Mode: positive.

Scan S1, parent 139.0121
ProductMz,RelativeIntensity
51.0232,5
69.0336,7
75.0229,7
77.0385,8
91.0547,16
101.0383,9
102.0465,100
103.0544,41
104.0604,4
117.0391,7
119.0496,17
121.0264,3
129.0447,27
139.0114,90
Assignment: Unknown. It comes off at 2.7 min. Energy setting: 40.

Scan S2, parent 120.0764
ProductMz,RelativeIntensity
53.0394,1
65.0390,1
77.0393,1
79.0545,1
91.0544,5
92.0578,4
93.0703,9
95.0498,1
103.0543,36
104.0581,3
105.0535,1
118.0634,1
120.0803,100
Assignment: No annotation. The spectrum may be mixed. It comes off at 2.7 min. Energy setting: 40.

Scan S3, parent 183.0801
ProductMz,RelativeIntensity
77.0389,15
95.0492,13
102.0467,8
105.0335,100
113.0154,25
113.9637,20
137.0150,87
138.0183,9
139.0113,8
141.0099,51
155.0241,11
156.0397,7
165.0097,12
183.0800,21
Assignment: [M+H]+ of C13H10O; best candidate, uncertain: Benzophenone, O=C(c1ccccc1)c1ccccc1. Much of the strong signal is not assigned to this ion. The spectrum may be mixed. It comes off at 2.7 min. Energy setting: 40.

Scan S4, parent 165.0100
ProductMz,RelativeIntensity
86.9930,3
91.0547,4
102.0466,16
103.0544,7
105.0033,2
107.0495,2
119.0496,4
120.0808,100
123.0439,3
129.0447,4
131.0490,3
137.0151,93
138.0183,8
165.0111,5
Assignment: Mass differences fit CO to 137.0151. It comes off at 2.7 min. Energy setting: 40.

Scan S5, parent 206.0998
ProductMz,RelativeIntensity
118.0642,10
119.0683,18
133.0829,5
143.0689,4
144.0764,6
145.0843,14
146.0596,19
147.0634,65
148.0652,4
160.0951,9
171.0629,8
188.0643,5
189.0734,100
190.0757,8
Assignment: Ion formula C11H13N2O2+; adduct and structure open. The selected precursor is its M+1 isotope peak. It comes off at 2.7 min. Energy setting: 40.

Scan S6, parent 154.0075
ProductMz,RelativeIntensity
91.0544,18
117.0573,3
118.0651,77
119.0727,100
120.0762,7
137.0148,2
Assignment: Unknown. The spectrum may be mixed. It comes off at 2.7 min. Energy setting: 40.

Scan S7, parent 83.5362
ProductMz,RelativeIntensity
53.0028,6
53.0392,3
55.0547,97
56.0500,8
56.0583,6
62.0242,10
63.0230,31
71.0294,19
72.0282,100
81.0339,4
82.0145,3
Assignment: Not annotated. The spectrum may be mixed. It comes off at 2.7 min. Energy setting: 40.

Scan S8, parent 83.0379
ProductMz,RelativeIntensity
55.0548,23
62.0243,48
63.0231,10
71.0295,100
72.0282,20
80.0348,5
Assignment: No annotation. The spectrum may be mixed. It comes off at 2.7 min. Energy setting: 40.

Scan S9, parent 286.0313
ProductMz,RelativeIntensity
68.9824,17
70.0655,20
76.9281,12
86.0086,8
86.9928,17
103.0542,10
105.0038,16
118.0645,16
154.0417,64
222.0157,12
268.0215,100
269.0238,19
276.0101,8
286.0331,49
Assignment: Mass differences fit H2O to 268.0215, CH2O2 + H2O to 222.0157. Tentative formulas, best first: C7H13NO9P+ (45% of fragment height); C12H9NNaO6+ (52% of fragment height). If right, neutral C7H12NO9P, [M+H]+. Under C7H13NO9P+: fragment formulas: 268.0215 C7H11NO8P+, 222.0157 C6H9NO6P+, 70.0655 C4H8N+. It comes off at 2.7 min. Energy setting: 40.

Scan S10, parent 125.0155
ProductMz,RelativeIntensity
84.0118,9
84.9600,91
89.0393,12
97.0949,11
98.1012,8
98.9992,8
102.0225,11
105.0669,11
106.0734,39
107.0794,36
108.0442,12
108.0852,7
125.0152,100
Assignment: Mass differences fit HCl to 89.0393. It comes off at 2.7 min. Energy setting: 40.

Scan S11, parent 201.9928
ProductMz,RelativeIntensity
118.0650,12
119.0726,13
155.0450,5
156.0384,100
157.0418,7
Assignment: Unknown. The spectrum may be mixed. It comes off at 2.7 min. Energy setting: 40.

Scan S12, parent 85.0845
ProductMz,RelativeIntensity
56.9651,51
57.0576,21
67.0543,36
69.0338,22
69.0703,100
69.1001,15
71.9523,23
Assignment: Unassigned. It comes off at 2.8 min. Energy setting: 40.

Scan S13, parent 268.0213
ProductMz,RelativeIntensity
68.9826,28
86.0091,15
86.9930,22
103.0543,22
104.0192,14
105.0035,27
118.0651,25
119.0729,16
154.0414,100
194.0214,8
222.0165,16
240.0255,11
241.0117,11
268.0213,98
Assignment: Mass differences fit HCN to 241.0117, CH2O2 to 222.0165. It comes off at 2.7 min. Energy setting: 40.

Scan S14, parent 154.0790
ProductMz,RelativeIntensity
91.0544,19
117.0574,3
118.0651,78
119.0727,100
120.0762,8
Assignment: Unknown. The spectrum may be mixed. It comes off at 2.7 min. Energy setting: 40.

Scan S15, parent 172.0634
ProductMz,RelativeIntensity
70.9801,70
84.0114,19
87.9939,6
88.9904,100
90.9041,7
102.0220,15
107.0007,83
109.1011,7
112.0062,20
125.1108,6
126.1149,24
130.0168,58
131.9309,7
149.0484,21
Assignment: Mass differences fit C3H6 to 130.0168. Low-mass fragments fit 109.1011 C8H13+. It comes off at 2.8 min. Energy setting: 40.

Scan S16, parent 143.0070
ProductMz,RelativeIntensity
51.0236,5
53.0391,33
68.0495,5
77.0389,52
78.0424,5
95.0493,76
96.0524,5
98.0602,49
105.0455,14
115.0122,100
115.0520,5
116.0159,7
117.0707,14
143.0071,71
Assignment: Best ion formula, uncertain: C7H6ClO+. The selected precursor is its M+2 isotope peak. It comes off at 2.7 min. Energy setting: 40.

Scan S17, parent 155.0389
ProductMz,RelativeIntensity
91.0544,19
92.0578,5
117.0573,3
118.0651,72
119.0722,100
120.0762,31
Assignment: Low-mass fragments fit 91.0544 C7H7+. The spectrum may be mixed. It comes off at 2.7 min. Energy setting: 40.

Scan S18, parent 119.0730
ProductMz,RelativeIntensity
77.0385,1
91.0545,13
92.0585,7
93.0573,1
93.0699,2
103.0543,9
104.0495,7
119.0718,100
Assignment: Low-mass fragments fit 104.0495 C7H6N+, 103.0543 C8H7+, 91.0545 C7H7+. It comes off at 2.7 min. Energy setting: 40.

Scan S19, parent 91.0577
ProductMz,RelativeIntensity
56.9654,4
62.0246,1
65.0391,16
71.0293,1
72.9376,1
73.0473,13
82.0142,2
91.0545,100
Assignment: Reads as siloxane background ion. Estimated probability 0.95. The spectrum may be mixed. It comes off at 2.7 min. Energy setting: 40.

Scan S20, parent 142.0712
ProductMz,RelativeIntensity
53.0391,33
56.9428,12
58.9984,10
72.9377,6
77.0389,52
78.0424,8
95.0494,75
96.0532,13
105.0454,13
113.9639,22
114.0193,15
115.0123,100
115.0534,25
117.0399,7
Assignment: Reads as inorganic or metal-containing ion. This scan alone may not settle the call. Estimated probability 0.78. It comes off at 2.7 min. Energy setting: 40.

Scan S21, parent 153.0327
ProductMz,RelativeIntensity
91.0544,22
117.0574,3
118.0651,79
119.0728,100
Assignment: Low-mass fragments fit 118.0651 C8H8N+, 91.0544 C7H7+. It comes off at 2.7 min. Energy setting: 40.

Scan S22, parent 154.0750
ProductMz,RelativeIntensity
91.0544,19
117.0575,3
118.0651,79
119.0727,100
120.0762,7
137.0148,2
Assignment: Low-mass fragments fit 91.0544 C7H7+. The spectrum may be mixed. It comes off at 2.7 min. Energy setting: 40.

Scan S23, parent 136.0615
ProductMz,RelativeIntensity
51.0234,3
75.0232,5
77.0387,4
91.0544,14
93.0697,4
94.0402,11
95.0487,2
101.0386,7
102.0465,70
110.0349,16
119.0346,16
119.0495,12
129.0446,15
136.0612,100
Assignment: Ion formula C5H6N5+; adduct and structure open. It comes off at 2.7 min. Energy setting: 40.

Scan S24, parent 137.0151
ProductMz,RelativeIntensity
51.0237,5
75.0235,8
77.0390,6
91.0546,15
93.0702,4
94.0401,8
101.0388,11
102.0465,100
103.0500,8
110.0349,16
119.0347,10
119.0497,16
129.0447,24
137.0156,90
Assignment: Best ion formula, uncertain: C8H6Cl+. Estimated probability 0.50. It comes off at 2.7 min. Energy setting: 40.
Peak formulas, by exact mass: 51.0237 C4H3+; 77.0390 C6H5+; 101.0388 C8H5+; 102.0465 C8H6+•; 137.0156 C8H6Cl+ precursor

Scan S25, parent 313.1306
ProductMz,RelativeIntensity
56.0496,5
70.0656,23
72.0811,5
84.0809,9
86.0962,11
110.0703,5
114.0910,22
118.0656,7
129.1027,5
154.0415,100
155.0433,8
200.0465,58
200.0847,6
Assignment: Low-mass fragments fit 118.0656 C8H8N+, 114.0910 C6H12NO+, 86.0962 C5H12N+, 84.0809 C5H10N+, 72.0811 C4H10N+, 70.0656 C4H8N+, 56.0496 C3H6N+. Tentative formulas, best first: C14H22N2O4P+ (85% of fragment height). It comes off at 2.8 min. Energy setting: 40.

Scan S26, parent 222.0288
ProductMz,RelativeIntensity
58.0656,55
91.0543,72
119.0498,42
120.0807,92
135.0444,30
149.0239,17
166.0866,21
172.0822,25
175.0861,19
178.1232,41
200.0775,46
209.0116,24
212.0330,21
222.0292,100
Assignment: Likely Fenclonine, NC(Cc1ccc(Cl)cc1)C(=O)O (C9H10ClNO2, [M+Na]+). Another ion of the same compound would help confirm this. Estimated probability 0.81. It comes off at 2.7 min. Energy setting: 40.
Peak formulas, by exact mass: 58.0656 C3H8N+; 91.0543 C7H7+ benzyl/tropylium; 119.0498 C8H7O+; 120.0807 C8H10N+ phenylalanine immonium; 135.0444 C8H7O2+; 222.0292 C9H10ClNNaO2+ precursor

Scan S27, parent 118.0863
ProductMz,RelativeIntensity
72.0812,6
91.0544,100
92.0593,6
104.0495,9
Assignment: Best ion formula, uncertain: C5H12NO2+. The spectrum may be mixed. It comes off at 2.7 min. Energy setting: 40.

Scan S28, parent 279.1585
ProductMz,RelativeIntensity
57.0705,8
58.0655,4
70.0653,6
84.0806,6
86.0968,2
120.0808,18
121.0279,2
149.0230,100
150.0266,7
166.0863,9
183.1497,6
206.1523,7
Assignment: Low-mass fragments fit 149.0230 C8H5O3+, 120.0808 C8H10N+, 84.0806 C5H10N+, 70.0653 C4H8N+. Tentative formulas, best first: C16H23O4+ (25% of fragment height). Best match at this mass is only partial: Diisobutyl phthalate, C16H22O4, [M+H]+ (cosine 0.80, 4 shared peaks). It comes off at 2.8 min. Energy setting: 40.

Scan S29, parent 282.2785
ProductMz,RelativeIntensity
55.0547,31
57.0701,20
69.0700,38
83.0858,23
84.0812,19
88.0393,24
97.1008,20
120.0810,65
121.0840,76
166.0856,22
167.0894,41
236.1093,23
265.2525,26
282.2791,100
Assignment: Best ion formula, uncertain: C18H36NO+. It comes off at 2.7 min. Energy setting: 40.

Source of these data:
Organism: Homo sapiens
Instrument: Thermo Q Exactive HF-X Orbitrap
Study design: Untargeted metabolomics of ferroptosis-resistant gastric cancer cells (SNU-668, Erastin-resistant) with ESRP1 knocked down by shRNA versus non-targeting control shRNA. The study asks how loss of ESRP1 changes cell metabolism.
Sample metadata: genotype: non-targeting control shRNA; strain: SNU-668 Erastin-resistant; material: gastric cancer cells; method: positive ion mode; sample source: NC2
Project: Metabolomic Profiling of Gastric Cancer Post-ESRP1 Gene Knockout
